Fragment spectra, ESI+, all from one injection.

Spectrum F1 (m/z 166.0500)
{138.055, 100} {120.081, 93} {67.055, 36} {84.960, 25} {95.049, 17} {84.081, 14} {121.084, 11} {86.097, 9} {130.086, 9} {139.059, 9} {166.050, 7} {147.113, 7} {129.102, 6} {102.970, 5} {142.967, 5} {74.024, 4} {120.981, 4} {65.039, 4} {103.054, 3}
Ion formula probably C8H8NO3+. The call may need more than this one scan. tR 1.4 min.
Peaks:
166.050 = precursor
138.055 = C7H8NO2+ (loss of CO)
95.049 = C6H7O+ (loss of C2HNO2)
74.024 = C2H4NO2+ (loss of C6H4O)
67.055 = C5H7+ (loss of C3HNO3)

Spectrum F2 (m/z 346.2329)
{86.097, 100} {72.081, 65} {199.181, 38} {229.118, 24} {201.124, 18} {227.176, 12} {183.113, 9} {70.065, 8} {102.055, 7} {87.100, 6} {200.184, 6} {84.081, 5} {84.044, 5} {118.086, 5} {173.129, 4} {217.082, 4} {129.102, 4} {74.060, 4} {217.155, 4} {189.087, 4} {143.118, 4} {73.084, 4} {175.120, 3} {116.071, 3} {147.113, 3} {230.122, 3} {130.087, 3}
Ion C16H32N3O5+, likely [M+H]+ of C16H31N3O5; structure open. Likely class: Polypeptides. A better scan would help confirm this. tR 1.4 min.
Peaks:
229.118 = C10H17N2O4+ (loss of C6H15NO)
227.176 = C12H23N2O2+ (loss of C4H9NO3)
217.082 = C8H13N2O5+ (loss of C8H19N)
201.124 = C9H17N2O3+ (loss of C7H15NO2)
199.181 = C11H23N2O+ (loss of C5H9NO4)
183.113 = C9H15N2O2+ (loss of C7H17NO3)
173.129 = C8H17N2O2+ (loss of C8H15NO3)
118.086 = C5H12NO2+
102.055 = C4H8NO2+
86.097 = C5H12N+
84.081 = C5H10N+
84.044 = C4H6NO+
72.081 = C4H10N+
70.065 = C4H8N+

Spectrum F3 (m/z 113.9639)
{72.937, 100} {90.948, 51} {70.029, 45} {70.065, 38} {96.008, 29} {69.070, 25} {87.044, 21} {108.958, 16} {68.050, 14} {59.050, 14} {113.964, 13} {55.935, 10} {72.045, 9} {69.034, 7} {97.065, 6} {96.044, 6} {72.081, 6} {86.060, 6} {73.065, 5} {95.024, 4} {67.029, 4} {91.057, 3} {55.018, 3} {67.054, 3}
Reads as iron adduct ion (FeC2H4NO+). tR 1.5 min.

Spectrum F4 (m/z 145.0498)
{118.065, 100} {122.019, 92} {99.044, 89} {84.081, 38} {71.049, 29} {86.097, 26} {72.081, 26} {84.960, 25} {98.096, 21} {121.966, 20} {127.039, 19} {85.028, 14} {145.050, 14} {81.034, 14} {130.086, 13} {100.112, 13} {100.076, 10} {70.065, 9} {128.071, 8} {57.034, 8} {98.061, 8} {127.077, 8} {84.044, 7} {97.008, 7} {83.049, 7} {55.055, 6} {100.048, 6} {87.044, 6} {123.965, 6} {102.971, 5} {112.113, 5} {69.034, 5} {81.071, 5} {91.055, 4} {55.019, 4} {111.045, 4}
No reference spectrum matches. No confident formula. Mass differences fit H2O to 127.039, CH2O2 to 99.044, C2H4O2 to 85.028, C2H2O3 to 71.049. Fragments with one fitting formula: 87.044 C4H7O2+, 85.028 C4H5O2+, 84.044 C4H6NO+, 57.034 C3H5O+, 55.055 C4H7+. tR 1.5 min.

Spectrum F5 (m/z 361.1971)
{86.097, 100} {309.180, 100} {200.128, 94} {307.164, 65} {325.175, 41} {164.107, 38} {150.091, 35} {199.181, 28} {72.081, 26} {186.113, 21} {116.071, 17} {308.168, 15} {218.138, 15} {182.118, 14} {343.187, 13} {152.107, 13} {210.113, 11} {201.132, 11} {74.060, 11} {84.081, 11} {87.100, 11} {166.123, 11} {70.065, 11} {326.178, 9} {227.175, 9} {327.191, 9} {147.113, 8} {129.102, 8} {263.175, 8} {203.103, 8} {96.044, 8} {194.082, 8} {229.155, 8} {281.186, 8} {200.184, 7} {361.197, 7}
Ion C16H29N2O7+, likely [M+H]+ of C16H28N2O7; structure open. tR 1.5 min.
Peaks:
361.197 = precursor
343.187 = C16H27N2O6+ (loss of H2O)
325.175 = C16H25N2O5+ (loss of 2 H2O)
307.164 = C16H23N2O4+ (loss of 3 H2O)
281.186 = C15H25N2O3+ (loss of CH4O4)
263.175 = C15H23N2O2+ (loss of CH6O5)
229.155 = C11H21N2O3+ (loss of C5H8O4)
227.175 = C12H23N2O2+ (loss of C4H6O5)
218.138 = C10H20NO4+ (loss of C6H9NO3)
210.113 = C11H16NO3+ (loss of C5H13NO4)
203.103 = C8H15N2O4+ (loss of C8H14O3)
200.128 = C10H18NO3+ (loss of C6H11NO4)
199.181 = C11H23N2O+ (loss of C5H6O6)
194.082 = C10H12NO3+ (loss of C6H17NO4)
186.113 = C9H16NO3+ (loss of C7H13NO4)
182.118 = C10H16NO2+ (loss of C6H13NO5)
166.123 = C10H16NO+ (loss of C6H13NO6)
164.107 = C10H14NO+ (loss of C6H15NO6)
152.107 = C9H14NO+
150.091 = C9H12NO+
147.113 = C6H15N2O2+
129.102 = C6H13N2O+
116.071 = C5H10NO2+
96.044 = C5H6NO+
86.097 = C5H12N+
84.081 = C5H10N+
74.060 = C3H8NO+
72.081 = C4H10N+
70.065 = C4H8N+

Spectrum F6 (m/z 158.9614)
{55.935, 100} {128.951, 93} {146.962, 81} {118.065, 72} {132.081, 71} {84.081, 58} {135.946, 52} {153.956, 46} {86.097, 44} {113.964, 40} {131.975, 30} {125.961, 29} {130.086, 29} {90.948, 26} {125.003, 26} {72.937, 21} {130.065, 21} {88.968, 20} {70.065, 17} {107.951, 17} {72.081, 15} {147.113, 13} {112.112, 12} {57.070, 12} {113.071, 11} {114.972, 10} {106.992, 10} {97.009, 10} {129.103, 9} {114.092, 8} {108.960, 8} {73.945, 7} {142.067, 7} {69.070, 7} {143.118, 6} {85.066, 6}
Reads as iron adduct ion (FeC3H5NO3+). tR 1.5 min.

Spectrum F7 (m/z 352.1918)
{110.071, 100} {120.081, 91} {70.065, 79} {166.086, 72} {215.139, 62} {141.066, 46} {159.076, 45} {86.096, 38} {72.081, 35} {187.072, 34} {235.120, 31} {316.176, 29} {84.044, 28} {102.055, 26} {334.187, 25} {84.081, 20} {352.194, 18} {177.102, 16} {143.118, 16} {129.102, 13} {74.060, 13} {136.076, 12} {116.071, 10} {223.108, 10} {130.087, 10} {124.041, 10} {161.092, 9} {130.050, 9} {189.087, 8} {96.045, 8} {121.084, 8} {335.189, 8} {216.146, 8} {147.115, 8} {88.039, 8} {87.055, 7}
Ion formula probably C14H30N3O5S+. This ion alone may not settle the call. tR 1.5 min.
Peaks:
352.194 = precursor
223.108 = C11H15N2O3+ (loss of C3H15NO2S)
215.139 = C10H19N2O3+ (loss of C4H11NO2S)
189.087 = C7H13N2O4+ (loss of C7H17NOS)
187.072 = C7H11N2O4+ (loss of C7H19NOS)
177.102 = C10H13N2O+ (loss of C4H17NO4S)
166.086 = C9H12NO2+ (loss of C5H18N2O3S)
161.092 = C6H13N2O3+ (loss of C8H17NO2S)
159.076 = C6H11N2O3+ (loss of C8H19NO2S)
143.118 = C7H15N2O+
141.066 = C6H9N2O2+
136.076 = C8H10NO+
130.087 = C6H12NO2+
130.050 = C5H8NO3+
129.102 = C6H13N2O+
120.081 = C8H10N+
116.071 = C5H10NO2+
110.071 = C5H8N3+
102.055 = C4H8NO2+
96.045 = C5H6NO+
88.039 = C3H6NO2+
87.055 = C3H7N2O+
86.096 = C5H12N+
84.081 = C5H10N+
84.044 = C4H6NO+
74.060 = C3H8NO+
72.081 = C4H10N+
70.065 = C4H8N+

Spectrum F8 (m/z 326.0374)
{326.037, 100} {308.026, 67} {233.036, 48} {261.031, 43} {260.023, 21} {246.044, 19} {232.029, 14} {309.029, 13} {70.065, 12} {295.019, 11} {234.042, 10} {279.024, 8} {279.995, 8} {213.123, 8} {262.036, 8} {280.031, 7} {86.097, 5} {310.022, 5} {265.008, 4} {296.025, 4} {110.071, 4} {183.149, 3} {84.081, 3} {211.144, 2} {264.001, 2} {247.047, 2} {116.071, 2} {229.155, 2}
Likely Urothion, CSc1c(C(O)CO)sc2nc3nc(N)[nH]c(=O)c3nc12 (C11H11N5O3S2, [M+H]+). Likely class: Pteridines and derivatives. tR 1.5 min.
Peaks:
326.037 = precursor
308.026 = C11H10N5O2S2+ (loss of H2O)
295.019 = C10H9N5O2S2+•
280.031 = C10H10N5OS2+ (loss of CH2O2)
279.995 = C9H6N5O2S2+ (loss of C2H6O)
279.024 = C10H9N5OS2+•
261.031 = C10H7N5O2S+•
260.023 = C10H6N5O2S+ (loss of CH6OS)
246.044 = C10H8N5OS+ (loss of CH4O2S)
232.029 = C9H6N5OS+ (loss of C2H6O2S)
110.071 = C5H8N3+
70.065 = C4H8N+
Structure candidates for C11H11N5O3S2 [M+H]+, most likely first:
Urothion, CSc1c(C(O)CO)sc2nc3nc(N)[nH]c(=O)c3nc12 0.77
something else 0.23

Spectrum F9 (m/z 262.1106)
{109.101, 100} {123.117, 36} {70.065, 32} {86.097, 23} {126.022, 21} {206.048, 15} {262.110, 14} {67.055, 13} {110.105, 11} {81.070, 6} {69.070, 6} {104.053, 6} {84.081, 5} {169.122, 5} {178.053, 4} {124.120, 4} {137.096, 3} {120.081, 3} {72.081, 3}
Ion formula probably C11H20NO4S+. tR 1.5 min.
Peaks:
262.110 = precursor
206.048 = C7H12NO4S+ (loss of C4H8)
178.053 = C6H12NO3S+ (loss of C5H8O)
169.122 = C10H17O2+ (loss of CH3NO2S)
126.022 = C2H8NO3S+ (loss of C9H12O)
123.117 = C9H15+ (loss of C2H5NO4S)
109.101 = C8H13+ (loss of C3H7NO4S)
104.053 = C4H10NS+ (loss of C7H10O4)
86.097 = C5H12N+ (loss of C6H8O4S)
84.081 = C5H10N+ (loss of C6H10O4S)
81.070 = C6H9+ (loss of C5H11NO4S)
70.065 = C4H8N+ (loss of C7H12O4S)
69.070 = C5H9+ (loss of C6H11NO4S)
67.055 = C5H7+ (loss of C6H13NO4S)

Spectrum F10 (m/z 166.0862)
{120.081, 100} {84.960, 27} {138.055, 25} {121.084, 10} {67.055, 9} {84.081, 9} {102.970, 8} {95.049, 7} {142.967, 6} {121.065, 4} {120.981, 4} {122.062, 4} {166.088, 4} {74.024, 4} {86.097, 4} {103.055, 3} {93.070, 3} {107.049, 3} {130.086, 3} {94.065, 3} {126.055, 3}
Likely Phenylalanine, NC(Cc1ccccc1)C(=O)O (C9H11NO2, [M+H]+). tR 1.5 min.
Peaks:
138.055 = C7H8NO2+ (loss of C2H4)
121.065 = C8H9O+ (loss of CH3NO)
120.081 = C8H10N+ phenylalanine immonium
95.049 = C6H7O+ (loss of C3H5NO)
84.081 = C5H10N+ (loss of C4H2O2)
67.055 = C5H7+ (loss of C4H5NO2)
Structure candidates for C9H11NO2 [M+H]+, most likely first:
Phenylalanine, NC(Cc1ccccc1)C(=O)O 0.70
2-amino-2-cyclohepta-2,4,6-trien-1-ylacetic acid, NC(C(=O)O)C1C=CC=CC=C1 0.04
something else 0.26

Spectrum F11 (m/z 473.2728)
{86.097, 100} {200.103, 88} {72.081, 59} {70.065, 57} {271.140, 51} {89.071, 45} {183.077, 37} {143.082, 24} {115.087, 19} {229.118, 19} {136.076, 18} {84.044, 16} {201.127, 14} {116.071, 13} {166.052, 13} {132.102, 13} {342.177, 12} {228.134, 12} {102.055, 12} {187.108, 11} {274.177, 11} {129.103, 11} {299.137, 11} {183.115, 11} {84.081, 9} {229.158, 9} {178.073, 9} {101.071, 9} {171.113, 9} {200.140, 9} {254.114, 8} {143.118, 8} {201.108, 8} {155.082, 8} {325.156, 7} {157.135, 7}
Ion formula probably C20H37N6O7+. A better scan would help confirm this. tR 1.6 min.
Peaks:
342.177 = C14H24N5O5+ (loss of C6H13NO2)
274.177 = C12H24N3O4+ (loss of C8H13N3O3)
271.140 = C11H19N4O4+
254.114 = C11H16N3O4+
229.158 = C16H21O+
228.134 = C10H18N3O3+
201.127 = C14H17O+
200.140 = C9H18N3O2+
200.103 = C8H14N3O3+
187.108 = C8H15N2O3+
183.115 = C14H15+
183.077 = C8H11N2O3+
178.073 = C7H8N5O+
171.113 = C8H15N2O2+
166.052 = C11H6N2+•
155.082 = C7H11N2O2+
143.118 = C7H15N2O+
143.082 = C6H11N2O2+
136.076 = C8H10NO+
132.102 = C6H14NO2+
129.103 = C6H13N2O+
116.071 = C5H10NO2+
115.087 = C5H11N2O+
102.055 = C4H8NO2+
101.071 = C4H9N2O+
89.071 = C3H9N2O+
86.097 = C5H12N+
84.081 = C5H10N+
84.044 = C4H6NO+
72.081 = C4H10N+
70.065 = C4H8N+

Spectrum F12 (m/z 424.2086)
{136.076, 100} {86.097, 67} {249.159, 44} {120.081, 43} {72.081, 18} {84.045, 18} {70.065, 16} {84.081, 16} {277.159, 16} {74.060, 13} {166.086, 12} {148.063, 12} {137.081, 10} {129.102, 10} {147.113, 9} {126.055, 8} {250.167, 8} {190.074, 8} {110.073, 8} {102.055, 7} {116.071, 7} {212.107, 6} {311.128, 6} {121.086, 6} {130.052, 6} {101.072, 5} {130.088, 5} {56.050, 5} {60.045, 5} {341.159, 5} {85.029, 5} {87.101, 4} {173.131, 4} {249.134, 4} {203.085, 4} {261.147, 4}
Tentatively Tyr-Leu-Glu, CC(C)CC(NC(=O)C(N)Cc1ccc(O)cc1)C(=O)NC(CCC(=O)O)C(=O)O or a related isomer (C20H29N3O7, [M+H]+). Likely class: Polypeptides. tR 1.6 min.
Peaks:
341.159 = C17H25O7+ (loss of C3H5N3)
311.128 = C19H19O4+ (loss of CH11N3O3)
277.159 = C18H19N3+•
249.159 = C14H21N2O2+ (loss of C6H9NO5)
212.107 = C14H14NO+
173.131 = C13H17+
166.086 = C9H12NO2+
148.063 = C8H8N2O+•
147.113 = C6H15N2O2+
136.076 = C8H10NO+
129.102 = C6H13N2O+
126.055 = C6H8NO2+
120.081 = C8H10N+
116.071 = C5H10NO2+
102.055 = C4H8NO2+
101.072 = C4H9N2O+
86.097 = C5H12N+
85.029 = C4H5O2+
84.081 = C5H10N+
84.045 = C4H6NO+
74.060 = C3H8NO+
72.081 = C4H10N+
70.065 = C4H8N+
60.045 = C2H6NO+
56.050 = C3H6N+
Structure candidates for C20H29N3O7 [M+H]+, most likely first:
Tyr-Leu-Glu, CC(C)CC(NC(=O)C(N)Cc1ccc(O)cc1)C(=O)NC(CCC(=O)O)C(=O)O 0.10
Leu-Tyr-Glu, CC(C)CC(N)C(=O)NC(Cc1ccc(O)cc1)C(=O)NC(CCC(=O)O)C(=O)O 0.04
Tyr-Ile-Glu, CCC(C)C(NC(=O)C(N)Cc1ccc(O)cc1)C(=O)NC(CCC(=O)O)C(=O)O 0.04
something else 0.82

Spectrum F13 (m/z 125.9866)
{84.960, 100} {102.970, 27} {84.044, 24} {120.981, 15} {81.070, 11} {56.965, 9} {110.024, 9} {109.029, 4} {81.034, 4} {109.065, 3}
Reads as calcium adduct ion (CaC3H4NO2+). tR 1.6 min.

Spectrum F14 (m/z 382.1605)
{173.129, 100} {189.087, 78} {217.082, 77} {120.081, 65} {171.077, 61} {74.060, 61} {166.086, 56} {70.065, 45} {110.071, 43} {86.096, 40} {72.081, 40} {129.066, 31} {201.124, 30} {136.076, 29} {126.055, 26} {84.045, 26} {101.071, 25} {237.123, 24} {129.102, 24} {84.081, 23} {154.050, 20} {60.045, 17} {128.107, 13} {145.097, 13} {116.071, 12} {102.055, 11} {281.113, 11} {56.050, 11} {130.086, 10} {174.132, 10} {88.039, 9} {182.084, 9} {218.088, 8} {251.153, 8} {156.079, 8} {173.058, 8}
Tentatively Asp-Thr-Phe, CC(O)C(NC(=O)C(N)CC(=O)O)C(=O)NC(Cc1ccccc1)C(=O)O or a related isomer (C17H23N3O7, [M+H]+). tR 1.6 min.
Peaks:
281.113 = C13H17N2O5+ (loss of C4H7NO2)
237.123 = C12H17N2O3+ (loss of C5H7NO4)
217.082 = C8H13N2O5+ (loss of C9H11NO2)
201.124 = C9H17N2O3+ (loss of C8H7NO4)
189.087 = C7H13N2O4+ (loss of C10H11NO3)
173.129 = C8H17N2O2+
171.077 = C7H11N2O3+
166.086 = C9H12NO2+
154.050 = C7H8NO3+
145.097 = C6H13N2O2+
136.076 = C8H10NO+
130.086 = C6H12NO2+
129.102 = C6H13N2O+
129.066 = C5H9N2O2+
128.107 = C7H14NO+
126.055 = C6H8NO2+
120.081 = C8H10N+
116.071 = C5H10NO2+
110.071 = C5H8N3+
102.055 = C4H8NO2+
101.071 = C4H9N2O+
88.039 = C3H6NO2+
86.096 = C5H12N+
84.081 = C5H10N+
84.045 = C4H6NO+
74.060 = C3H8NO+
72.081 = C4H10N+
70.065 = C4H8N+
60.045 = C2H6NO+
56.050 = C3H6N+
Structure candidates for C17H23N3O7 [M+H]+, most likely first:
Thr-Asp-Phe, CC(O)C(N)C(=O)NC(CC(=O)O)C(=O)NC(Cc1ccccc1)C(=O)O 0.11
Asp-Thr-Phe, CC(O)C(NC(=O)C(N)CC(=O)O)C(=O)NC(Cc1ccccc1)C(=O)O 0.07
Glu-Ser-Phe, NC(CCC(=O)O)C(=O)NC(CO)C(=O)NC(Cc1ccccc1)C(=O)O 0.03
something else 0.79

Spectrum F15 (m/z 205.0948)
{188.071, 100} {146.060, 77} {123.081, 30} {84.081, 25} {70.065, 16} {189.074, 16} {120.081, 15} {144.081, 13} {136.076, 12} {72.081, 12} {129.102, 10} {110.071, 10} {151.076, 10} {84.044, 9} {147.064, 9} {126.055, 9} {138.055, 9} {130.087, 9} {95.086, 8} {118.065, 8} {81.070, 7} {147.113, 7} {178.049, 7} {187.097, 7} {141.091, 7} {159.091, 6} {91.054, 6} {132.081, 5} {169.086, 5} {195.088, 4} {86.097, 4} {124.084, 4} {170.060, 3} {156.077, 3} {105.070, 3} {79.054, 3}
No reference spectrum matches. No confident formula. Fragments with one fitting formula: 120.081 C8H10N+, 95.086 C7H11+, 91.054 C7H7+, 84.081 C5H10N+, 84.044 C4H6NO+, 81.070 C6H9+, 72.081 C4H10N+, 70.065 C4H8N+. tR 1.6 min.

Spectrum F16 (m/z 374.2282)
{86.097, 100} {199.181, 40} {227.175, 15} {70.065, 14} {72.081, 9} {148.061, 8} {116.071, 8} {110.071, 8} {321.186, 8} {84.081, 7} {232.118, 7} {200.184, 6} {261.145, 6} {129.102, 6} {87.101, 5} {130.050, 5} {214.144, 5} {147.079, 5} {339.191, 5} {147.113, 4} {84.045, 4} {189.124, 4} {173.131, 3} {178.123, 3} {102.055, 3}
Tentatively Ile-Ile-Glu, CCC(C)C(N)C(=O)NC(C(=O)NC(CCC(=O)O)C(=O)O)C(C)CC or a related isomer (C17H31N3O6, [M+H]+). tR 1.6 min.
Peaks:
339.191 = C17H27N2O5+ (loss of H2O + NH3)
261.145 = C11H21N2O5+ (loss of C6H11NO)
232.118 = C10H18NO5+ (loss of C7H14N2O)
227.175 = C12H23N2O2+ (loss of C5H9NO4)
214.144 = C11H20NO3+ (loss of C6H12N2O3)
199.181 = C11H23N2O+ (loss of C6H9NO5)
148.061 = C5H10NO4+
147.113 = C6H15N2O2+
130.050 = C5H8NO3+
129.102 = C6H13N2O+
116.071 = C5H10NO2+
110.071 = C5H8N3+
86.097 = C5H12N+
84.081 = C5H10N+
84.045 = C4H6NO+
72.081 = C4H10N+
70.065 = C4H8N+
Structure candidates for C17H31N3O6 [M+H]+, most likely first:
Ile-Ile-Glu, CCC(C)C(N)C(=O)NC(C(=O)NC(CCC(=O)O)C(=O)O)C(C)CC 0.16
Leu-Leu-Glu, CC(C)CC(N)C(=O)NC(CC(C)C)C(=O)NC(CCC(=O)O)C(=O)O 0.10
Ile-Leu-Glu, CCC(C)C(N)C(=O)NC(CC(C)C)C(=O)NC(CCC(=O)O)C(=O)O 0.07
Leu-Ile-Glu, CCC(C)C(NC(=O)C(N)CC(C)C)C(=O)NC(CCC(=O)O)C(=O)O 0.05
something else 0.62

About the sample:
Organism: Mus musculus
Instrument: Q-Exactive
Preparation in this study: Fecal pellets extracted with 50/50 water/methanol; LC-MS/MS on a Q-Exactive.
Latitude and longitude as deposited: 32.84 N, 117.26 W
Medium: high-fat diet
Dose: 8 weeks
Extract: 50/50 water/methanol
Treatment: room air control
Genotype: LDLR knockout
Material: feces
Time: collection 13
Setting: On counter
Cage: 3
Study: Mouse Fecal Metabolites
